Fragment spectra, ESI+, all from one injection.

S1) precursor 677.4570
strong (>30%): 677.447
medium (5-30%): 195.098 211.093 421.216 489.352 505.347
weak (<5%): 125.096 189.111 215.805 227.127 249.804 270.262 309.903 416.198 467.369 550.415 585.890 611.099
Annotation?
Ion formula C37H66NaO9+; adduct and structure open. Likely class: Glycerolipids. Confidence 1.00. Eluted at 11.4 min.
Peak assignments: 505.347 = C28H50NaO6+; 489.352 = C28H50NaO5+; 467.369 = C26H52NaO5+; 227.127 = C12H19O4+; 211.093 = C9H16NaO4+; 195.098 = C9H16NaO3+; 189.111 = C9H17O4+; 125.096 = C8H13O+

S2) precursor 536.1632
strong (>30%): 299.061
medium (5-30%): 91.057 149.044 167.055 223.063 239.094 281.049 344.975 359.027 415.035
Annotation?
Likely siloxane background ion. Confidence 0.95. Eluted at 12.6 min.

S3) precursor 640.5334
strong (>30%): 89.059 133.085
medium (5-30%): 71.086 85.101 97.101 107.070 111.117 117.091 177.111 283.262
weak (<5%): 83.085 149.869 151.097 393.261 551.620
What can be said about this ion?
Tentatively CCCCCCCCCCCCCCCCCCOCCOCCOCCOCCOCCOCCOCCOCCO or a related isomer (C34H70O9, [M+NH4]+). Likely class: Organooxygen compounds. Confidence 0.52. Eluted at 11.6 min.
Structure candidates for C34H70O9 [M+NH4]+, most likely first: CCCCCCCCCCCCCCCCCCOCCOCCOCCOCCOCCOCCOCCOCCO 0.37; not listed 0.63
Peak assignments: 283.262 = C18H35O2+; 117.091 = C6H13O2+; 111.117 = C8H15+; 107.070 = C4H11O3+; 97.101 = C7H13+; 85.101 = C6H13+; 71.086 = C5H11+

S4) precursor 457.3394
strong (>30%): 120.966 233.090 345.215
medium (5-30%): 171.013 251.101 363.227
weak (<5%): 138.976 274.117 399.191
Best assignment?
[M+Na]+ of C24H51O4P, probably Tris(2-ethylhexyl)phosphate, CCCCC(CC)COP(=O)(OCC(CC)CCCC)OCC(CC)CCCC. Likely class: Organic phosphoric acids and derivatives. Confidence 0.85. Eluted at 12.0 min.
Structure candidates for C24H51O4P [M+Na]+, most likely first: Tris(2-ethylhexyl)phosphate, CCCCC(CC)COP(=O)(OCC(CC)CCCC)OCC(CC)CCCC 0.85; trioctyl phosphate, CCCCCCCCOP(=O)(OCCCCCCCC)OCCCCCCCC 0.05; not listed 0.10
Peak assignments: 345.215 = C16H35NaO4P+; 233.090 = C8H19NaO4P+

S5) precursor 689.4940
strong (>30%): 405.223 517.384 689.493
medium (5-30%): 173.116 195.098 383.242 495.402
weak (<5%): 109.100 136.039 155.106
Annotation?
Best ion formula, uncertain: C39H70NaO8+. Eluted at 12.3 min.
Peak assignments: 689.493 = precursor; 517.384 = C30H54NaO5+; 495.402 = C30H55O5+; 405.223 = C21H34NaO6+; 195.098 = C9H16NaO3+; 173.116 = C9H17O3+; 155.106 = C9H15O2+; 109.100 = C8H13+

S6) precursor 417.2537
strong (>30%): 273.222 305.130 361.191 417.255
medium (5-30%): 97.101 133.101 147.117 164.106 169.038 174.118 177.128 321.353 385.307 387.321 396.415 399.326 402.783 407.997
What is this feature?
Ion formula C25H38O3P+; adduct and structure open. A better scan would help confirm this. Eluted at 11.3 min.

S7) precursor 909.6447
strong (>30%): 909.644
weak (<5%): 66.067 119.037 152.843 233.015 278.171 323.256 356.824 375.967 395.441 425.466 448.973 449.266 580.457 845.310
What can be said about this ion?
Best ion formula, uncertain: C46H94NaO15+. Another ion of the same compound would help confirm this. Eluted at 11.5 min.

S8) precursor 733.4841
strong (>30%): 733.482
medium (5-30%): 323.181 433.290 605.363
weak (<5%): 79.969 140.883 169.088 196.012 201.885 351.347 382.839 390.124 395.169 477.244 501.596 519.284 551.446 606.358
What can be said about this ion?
Ion C40H70NaO10+, likely [M+Na]+ of C40H70O10; structure open. Confidence 0.89. Eluted at 11.2 min.
Peak assignments: 733.482 = precursor; 605.363 = C32H54NaO9+; 477.244 = C24H38NaO8+; 433.290 = C24H42NaO5+; 395.169 = C20H27O8+; 323.181 = C16H28NaO5+

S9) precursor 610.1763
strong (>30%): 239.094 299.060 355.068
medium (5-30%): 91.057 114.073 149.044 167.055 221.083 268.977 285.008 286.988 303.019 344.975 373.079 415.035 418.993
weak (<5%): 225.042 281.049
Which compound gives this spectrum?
Likely siloxane background ion. Confidence 0.95. Eluted at 13.7 min.

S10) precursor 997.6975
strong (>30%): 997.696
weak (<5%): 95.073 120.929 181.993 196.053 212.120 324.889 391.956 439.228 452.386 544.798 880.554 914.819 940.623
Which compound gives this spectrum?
Ion formula C50H102NaO17+; adduct and structure open. Another ion of the same compound would help confirm this. Eluted at 11.5 min.

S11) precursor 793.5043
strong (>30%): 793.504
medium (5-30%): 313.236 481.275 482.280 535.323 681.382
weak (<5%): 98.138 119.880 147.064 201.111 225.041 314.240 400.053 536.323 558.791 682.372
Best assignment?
Best ion formula, uncertain: C42H74NaO12+. Confidence 0.58. Eluted at 11.4 min.
Structure candidates for C42H74O12 [M+Na]+, most likely first: CCCCC(CC)COC(=O)CCCCC(=O)OCC(C)COC(=O)CCCCC(=O)OCC(C)COC(=O)CCCCC(=O)OCC(CC)CCCC (in silico) 0.11; not listed 0.89
Peak assignments: 793.504 = precursor; 481.275 = C24H42NaO8+; 313.236 = C18H33O4+; 201.111 = C10H17O4+

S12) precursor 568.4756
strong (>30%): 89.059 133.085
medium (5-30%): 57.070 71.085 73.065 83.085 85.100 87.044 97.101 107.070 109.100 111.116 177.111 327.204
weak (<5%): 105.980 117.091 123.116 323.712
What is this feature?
Tentatively CCCCCCCCCCCCCCCCOCCOCCOCCOCCOCCOCCOCCO or a related isomer (C30H62O8, [M+NH4]+). Confidence 0.64. Eluted at 11.1 min.
Structure candidates for C30H62O8 [M+NH4]+, most likely first: CCCCCCCCCCCCCCCCOCCOCCOCCOCCOCCOCCOCCO 0.64; not listed 0.36
Peak assignments: 123.116 = C9H15+; 117.091 = C6H13O2+; 111.116 = C8H15+; 109.100 = C8H13+; 107.070 = C4H11O3+; 97.101 = C7H13+; 87.044 = C4H7O2+; 85.100 = C6H13+; 83.085 = C6H11+; 73.065 = C4H9O+; 71.085 = C5H11+; 57.070 = C4H9+

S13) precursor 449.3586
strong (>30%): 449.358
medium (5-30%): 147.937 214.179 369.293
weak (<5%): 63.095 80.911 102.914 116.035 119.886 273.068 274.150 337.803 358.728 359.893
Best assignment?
Ion formula C26H50NaO4+; adduct and structure open. Another ion of the same compound would help confirm this. Eluted at 12.1 min.

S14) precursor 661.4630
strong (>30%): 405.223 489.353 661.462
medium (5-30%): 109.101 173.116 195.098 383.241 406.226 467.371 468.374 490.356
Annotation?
Best ion formula, uncertain: C37H66NaO8+. Eluted at 11.7 min.
Peak assignments: 661.462 = precursor; 489.353 = C28H50NaO5+; 467.371 = C28H51O5+; 405.223 = C21H34NaO6+; 383.241 = C21H35O6+; 195.098 = C9H16NaO3+; 173.116 = C9H17O3+; 109.101 = C8H13+

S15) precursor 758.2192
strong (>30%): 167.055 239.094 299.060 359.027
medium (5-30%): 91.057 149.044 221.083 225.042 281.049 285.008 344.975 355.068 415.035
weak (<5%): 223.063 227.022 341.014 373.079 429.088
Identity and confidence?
Likely siloxane background ion. Confidence 0.95. Eluted at 11.8 min.

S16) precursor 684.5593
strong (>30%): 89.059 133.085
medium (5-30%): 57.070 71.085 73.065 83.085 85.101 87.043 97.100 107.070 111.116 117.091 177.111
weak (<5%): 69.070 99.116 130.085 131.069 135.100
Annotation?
Tentatively CCCCCCCCCCCCCCCCCCOCCOCCOCCOCCOCCOCCOCCOCCOCCO or a related isomer (C36H74O10, [M+NH4]+). Likely class: Organooxygen compounds. Confidence 0.54. Eluted at 11.6 min.
Structure candidates for C36H74O10 [M+NH4]+, most likely first: CCCCCCCCCCCCCCCCCCOCCOCCOCCOCCOCCOCCOCCOCCOCCO 0.54; not listed 0.46
Peak assignments: 117.091 = C6H13O2+; 111.116 = C8H15+; 107.070 = C4H11O3+; 99.116 = C7H15+; 97.100 = C7H13+; 87.043 = C4H7O2+; 85.101 = C6H13+; 83.085 = C6H11+; 73.065 = C4H9O+; 71.085 = C5H11+; 57.070 = C4H9+

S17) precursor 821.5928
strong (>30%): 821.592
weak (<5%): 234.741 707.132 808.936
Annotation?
Ion formula C42H86NaO13+; adduct and structure open. Another ion of the same compound would help confirm this. Eluted at 11.6 min.

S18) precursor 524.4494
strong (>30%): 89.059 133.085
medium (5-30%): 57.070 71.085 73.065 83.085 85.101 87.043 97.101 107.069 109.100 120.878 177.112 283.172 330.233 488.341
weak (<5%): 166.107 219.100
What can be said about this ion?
Tentatively CCCCCCCCCCCCCCCCOCCOCCOCCOCCOCCOCCO or a related isomer (C28H58O7, [M+NH4]+). Confidence 0.64. Eluted at 11.2 min.
Structure candidates for C28H58O7 [M+NH4]+, most likely first: CCCCCCCCCCCCCCCCOCCOCCOCCOCCOCCOCCO 0.64; not listed 0.36
Peak assignments: 166.107 = C6H16NO4+; 109.100 = C8H13+; 107.069 = C4H11O3+; 97.101 = C7H13+; 87.043 = C4H7O2+; 85.101 = C6H13+; 83.085 = C6H11+; 73.065 = C4H9O+; 71.085 = C5H11+; 57.070 = C4H9+

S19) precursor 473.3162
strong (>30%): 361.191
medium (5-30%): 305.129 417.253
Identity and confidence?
Best ion formula, uncertain: C29H46O3P+. Likely class: Benzene and substituted derivatives. Confidence 0.72. Eluted at 11.3 min.
Structure candidates for C29H45O3P [M+H]+, most likely first: CC(C)(C)c1ccc(OP(C)(=O)Oc2ccc(C(C)(C)C)cc2C(C)(C)C)c(C(C)(C)C)c1 0.30; bis(2,4-ditert-butylphenyl) methyl phosphite, COP(Oc1ccc(C(C)(C)C)cc1C(C)(C)C)Oc1ccc(C(C)(C)C)cc1C(C)(C)C 0.11; Cc1cc(C(C)(C)C)c(OP(O)Oc2ccc(C(C)(C)C)cc2C(C)(C)C)c(C(C)(C)C)c1 0.04; Cc1cc(C(C)(C)C)cc(C(C)(C)C)c1OP(O)Oc1ccc(C(C)(C)C)cc1C(C)(C)C 0.03; not listed 0.52
Peak assignments: 417.253 = C25H38O3P+ (C4H8 lost); 361.191 = C21H30O3P+; 305.129 = C17H22O3P+

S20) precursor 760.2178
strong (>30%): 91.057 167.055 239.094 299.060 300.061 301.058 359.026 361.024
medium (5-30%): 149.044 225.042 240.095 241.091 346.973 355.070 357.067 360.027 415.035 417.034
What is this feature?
Likely siloxane background ion. Confidence 0.95. Eluted at 11.9 min.

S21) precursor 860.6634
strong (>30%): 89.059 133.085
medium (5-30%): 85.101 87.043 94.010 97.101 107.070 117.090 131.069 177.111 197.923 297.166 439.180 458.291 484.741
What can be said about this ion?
Tentatively CCCCCCCCCCCCCCCCCCOCCOCCOCCOCCOCCOCCOCCOCCOCCOCCOCCOCCOCCO or a related isomer (C44H90O14, [M+NH4]+). Likely class: Organooxygen compounds. Confidence 0.59. Eluted at 11.6 min.
Structure candidates for C44H90O14 [M+NH4]+, most likely first: CCCCCCCCCCCCCCCCCCOCCOCCOCCOCCOCCOCCOCCOCCOCCOCCOCCOCCOCCO 0.59; not listed 0.41
Peak assignments: 177.111 = C8H17O4+; 133.085 = C6H13O3+; 131.069 = C6H11O3+; 117.090 = C6H13O2+; 107.070 = C4H11O3+; 97.101 = C7H13+; 89.059 = C4H9O2+; 87.043 = C4H7O2+; 85.101 = C6H13+

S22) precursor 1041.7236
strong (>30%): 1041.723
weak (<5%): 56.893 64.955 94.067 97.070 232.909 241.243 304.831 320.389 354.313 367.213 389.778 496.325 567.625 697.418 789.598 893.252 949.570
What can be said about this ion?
Best ion formula, uncertain: C52H106NaO18+. Another ion of the same compound would help confirm this. Eluted at 11.5 min.

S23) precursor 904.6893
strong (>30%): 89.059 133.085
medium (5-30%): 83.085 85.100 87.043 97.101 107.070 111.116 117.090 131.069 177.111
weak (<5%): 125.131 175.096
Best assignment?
Ion C46H98NO15+, likely [M+NH4]+ of C46H94O15; structure open. Likely class: Organooxygen compounds. Confidence 0.87. Eluted at 11.5 min.
Structure candidates for C46H94O15 [M+NH4]+, most likely first: CCCCCCCCCCCCCCCCCCOCCOCCOCCOCCOCCOCCOCCOCCOCCOCCOCCOCCOCCOCCO 0.48; not listed 0.52
Peak assignments: 177.111 = C8H17O4+; 175.096 = C8H15O4+; 133.085 = C6H13O3+; 131.069 = C6H11O3+; 117.090 = C6H13O2+; 111.116 = C8H15+; 107.070 = C4H11O3+; 97.101 = C7H13+; 89.059 = C4H9O2+; 87.043 = C4H7O2+; 85.100 = C6H13+; 83.085 = C6H11+

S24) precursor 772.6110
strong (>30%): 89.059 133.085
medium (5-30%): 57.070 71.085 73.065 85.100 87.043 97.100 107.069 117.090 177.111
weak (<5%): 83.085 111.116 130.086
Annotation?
Tentatively CCCCCCCCCCCCCCCCCCOCCOCCOCCOCCOCCOCCOCCOCCOCCOCCOCCO or a related isomer (C40H82O12, [M+NH4]+). Confidence 0.56. Eluted at 11.6 min.
Structure candidates for C40H82O12 [M+NH4]+, most likely first: CCCCCCCCCCCCCCCCCCOCCOCCOCCOCCOCCOCCOCCOCCOCCOCCOCCO 0.56; not listed 0.44
Peak assignments: 177.111 = C8H17O4+; 133.085 = C6H13O3+; 117.090 = C6H13O2+; 111.116 = C8H15+; 107.069 = C4H11O3+; 97.100 = C7H13+; 89.059 = C4H9O2+; 87.043 = C4H7O2+; 85.100 = C6H13+; 83.085 = C6H11+; 73.065 = C4H9O+; 71.085 = C5H11+; 57.070 = C4H9+

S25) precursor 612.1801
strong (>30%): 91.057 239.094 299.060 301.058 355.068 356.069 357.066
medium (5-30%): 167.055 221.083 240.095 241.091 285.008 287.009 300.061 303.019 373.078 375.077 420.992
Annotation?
No confident formula. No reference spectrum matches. Eluted at 13.7 min.

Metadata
Source given for the study: environmental samples
MS platform: LTQ Orbitrap Elite
Sample metadata: material: sea spray aerosol on filter
Data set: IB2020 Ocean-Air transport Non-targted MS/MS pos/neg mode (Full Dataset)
